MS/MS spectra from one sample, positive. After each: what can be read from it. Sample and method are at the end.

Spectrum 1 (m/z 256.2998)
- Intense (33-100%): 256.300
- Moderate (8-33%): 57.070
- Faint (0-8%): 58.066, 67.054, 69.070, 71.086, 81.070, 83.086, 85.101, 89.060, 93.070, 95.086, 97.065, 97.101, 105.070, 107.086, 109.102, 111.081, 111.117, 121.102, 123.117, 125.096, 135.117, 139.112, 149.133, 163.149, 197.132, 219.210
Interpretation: Composition C17H38N+; not identified further. tR 6.2 min.

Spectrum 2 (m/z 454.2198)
- Intense (33-100%): 210.037 [C7H9NNaO5+]
- Moderate (8-33%): 57.070 [C4H9+], 67.054 [C5H7+], 69.070 [C5H9+], 81.070 [C6H9+], 83.086 [C6H11+], 89.060, 95.086 [C7H11+], 105.070 [C8H9+], 109.101 [C8H13+], 113.071, 123.117 [C9H15+], 145.122 [C8H17O2+], 147.117 [C11H15+], 149.009 [C4H5O6+], 155.071 [C8H11O3+], 161.132, 163.133 [C8H19O3+], 173.132 [C13H17+], 193.035 [C7H8NNaO4+•], 201.164 [C15H21+], 271.060 [C15H11O5+], 310.141 [C17H21NNaO3+], 313.273, 354.168 [C19H25NNaO4+], 355.175 [C19H26NNaO4+•], 410.191, 454.219 [C24H33NNaO6+ precursor]
Interpretation: Ion C24H33NNaO6+, likely [M+Na]+ of C24H33NO6; structure open. This ion alone may not settle the call. tR 6.3 min.

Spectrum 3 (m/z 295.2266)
- Intense (33-100%): 71.086 [C5H11+], 93.070 [C7H9+], 99.081 [C6H11O+], 135.117 [C10H15+], 151.112 [C10H15O+], 179.143 [C12H19O+], 277.216 [C18H29O2+ loss of H2O]
- Moderate (8-33%): 67.054 [C5H7+], 69.070 [C5H9+], 79.054 [C6H7+], 81.070 [C6H9+], 83.086 [C6H11+], 91.054 [C7H7+], 95.086 [C7H11+], 97.101 [C7H13+], 105.070 [C8H9+], 107.086 [C8H11+], 109.101 [C8H13+], 119.086 [C9H11+], 121.101 [C9H13+], 125.096 [C8H13O+], 133.101 [C10H13+], 137.096 [C9H13O+], 147.117 [C11H15+], 149.132 [C11H17+], 161.133, 163.112 [C11H15O+], 167.107 [C10H15O2+]
Interpretation: Ion C18H31O3+, likely [M+H]+ of C18H30O3; structure open. Likely class: Fatty Acyls. tR 6.3 min.

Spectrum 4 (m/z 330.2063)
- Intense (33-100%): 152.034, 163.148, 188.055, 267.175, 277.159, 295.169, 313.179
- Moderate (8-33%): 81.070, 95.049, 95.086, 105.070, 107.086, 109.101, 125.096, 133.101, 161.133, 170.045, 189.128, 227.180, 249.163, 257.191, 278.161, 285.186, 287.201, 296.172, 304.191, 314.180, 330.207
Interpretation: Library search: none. Formula: undetermined. Neutral losses: NH3 to 313.179, H2O + NH3 to 295.169, HNCO to 287.201, CH3NO to 285.186. Low-mass fragments fit 163.148 C12H19+, 133.101 C10H13+, 125.096 C8H13O+, 109.101 C8H13+, 107.086 C8H11+, 105.070 C8H9+, 95.086 C7H11+, 95.049 C6H7O+, 81.070 C6H9+. tR 6.2 min.

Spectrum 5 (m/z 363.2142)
- Intense (33-100%): 317.209 [C18H30NaO3+ loss of CH2O2], 363.214 [C19H32NaO5+ precursor]
- Moderate (8-33%): 57.070 [C4H9+], 67.055 [C5H7+], 69.070 [C5H9+], 71.086 [C5H11+], 81.070 [C6H9+], 83.086 [C6H11+], 93.070 [C7H9+], 95.086 [C7H11+], 105.070 [C8H9+], 107.086 [C8H11+], 109.101 [C8H13+], 119.086 [C9H11+], 121.101 [C9H13+], 138.055, 149.133 [C11H17+], 152.035, 161.133, 175.149 [C13H19+], 177.128 [C12H17O+], 188.056, 189.126 [C11H18NaO+], 200.055, 248.138, 318.212, 323.161, 361.236
Interpretation: Best ion formula, uncertain: C19H32NaO5+. tR 6.2 min.

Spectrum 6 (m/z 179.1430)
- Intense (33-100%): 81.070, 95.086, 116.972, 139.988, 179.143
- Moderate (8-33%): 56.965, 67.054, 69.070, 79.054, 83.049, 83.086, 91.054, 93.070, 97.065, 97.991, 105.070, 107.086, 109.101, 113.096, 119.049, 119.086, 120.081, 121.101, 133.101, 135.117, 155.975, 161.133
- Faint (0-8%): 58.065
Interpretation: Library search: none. Formula: undetermined. Neutral losses: C2H6O to 133.101. Low-mass fragments fit 135.117 C10H15+, 133.101 C10H13+, 121.101 C9H13+, 120.081 C8H10N+, 119.086 C9H11+, 113.096 C7H13O+, 109.101 C8H13+, 107.086 C8H11+, 105.070 C8H9+, 97.065 C6H9O+, 95.086 C7H11+, 93.070 C7H9+, 91.054 C7H7+, 83.086 C6H11+, 83.049 C5H7O+, 81.070 C6H9+, 79.054 C6H7+, 69.070 C5H9+, 67.054 C5H7+. tR 6.3 min.

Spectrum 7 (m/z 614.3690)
- Intense (33-100%): 201.164 [C15H21+]
- Moderate (8-33%): 105.070 [C8H9+], 109.101 [C8H13+], 145.101 [C11H13+], 159.117, 202.167, 366.155 [C18H24NO7+]
- Faint (0-8%): 55.055 [C4H7+], 81.070 [C6H9+], 93.070 [C7H9+], 95.086 [C7H11+], 107.086 [C8H11+], 119.086 [C9H11+], 121.101 [C9H13+], 131.086 [C10H11+], 133.101 [C10H13+], 173.132 [C13H17+]
Interpretation: Best ion formula, uncertain: C35H52NO8+. tR 6.2 min.

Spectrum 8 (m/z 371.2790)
- Intense (33-100%): 141.127 [C9H17O+], 169.159 [C11H21O+], 183.138 [C11H19O2+], 251.237 [C17H31O+]
- Moderate (8-33%): 57.070 [C4H9+], 67.054 [C5H7+], 71.086 [C5H11+], 81.070 [C6H9+], 83.086 [C6H11+], 95.086 [C7H11+], 97.101 [C7H13+], 99.080 [C6H11O+], 109.101 [C8H13+], 121.101 [C9H13+], 123.117 [C9H15+], 135.117 [C10H15+], 161.133, 184.141, 210.113, 279.232 [C18H31O2+ loss of C3H8O3], 353.268 [C21H37O4+ loss of H2O]
- Faint (0-8%): 69.070 [C5H9+], 139.112 [C9H15O+], 170.162, 173.133 [C13H17+], 227.179, 252.240, 261.222 [C18H29O+]
Interpretation: Tentatively the lipid MG 18:2;O (C21H38O5, [M+H]+). tR 6.3 min.

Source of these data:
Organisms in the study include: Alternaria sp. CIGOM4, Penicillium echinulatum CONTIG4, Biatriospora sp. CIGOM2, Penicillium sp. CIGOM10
Instrument: Q Exactive Plus
Material: fungal solid rice culture extract
Extract: methanol-chloroform 1:1, defatted with hexane
Data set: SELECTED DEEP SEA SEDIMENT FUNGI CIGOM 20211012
